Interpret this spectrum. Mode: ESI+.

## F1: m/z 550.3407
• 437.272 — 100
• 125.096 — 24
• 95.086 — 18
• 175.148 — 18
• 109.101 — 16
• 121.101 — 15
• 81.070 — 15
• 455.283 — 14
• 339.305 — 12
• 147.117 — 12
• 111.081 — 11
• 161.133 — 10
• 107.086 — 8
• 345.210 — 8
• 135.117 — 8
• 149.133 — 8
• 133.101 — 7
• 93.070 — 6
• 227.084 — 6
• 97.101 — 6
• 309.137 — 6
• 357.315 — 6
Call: Ion formula probably C27H52NO8S+. Elutes at 644 s.
Peak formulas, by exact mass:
- 81.070 C6H9+
- 93.070 C7H9+
- 95.086 C7H11+
- 97.101 C7H13+
- 107.086 C8H11+
- 109.101 C8H13+
- 111.081 C7H11O+
- 121.101 C9H13+
- 125.096 C8H13O+
- 133.101 C10H13+
- 135.117 C10H15+
- 147.117 C11H15+
- 149.133 C11H17+
- 161.133 C12H17+
- 175.148 C13H19+
- 309.137 C13H25O6S+
- 339.305 C25H39+
- 345.210 C18H33O4S+
- 357.315 C25H41O+
- 437.272 C25H41O4S+
- 455.283 C25H43O5S+ loss of C2H9NO3

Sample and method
Source given for the study: environmental samples
Acquired on: Q Exactive
Material: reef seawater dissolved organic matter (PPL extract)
Extract: solid-phase extraction (PPL)
Setting: coral reef, Moorea
Data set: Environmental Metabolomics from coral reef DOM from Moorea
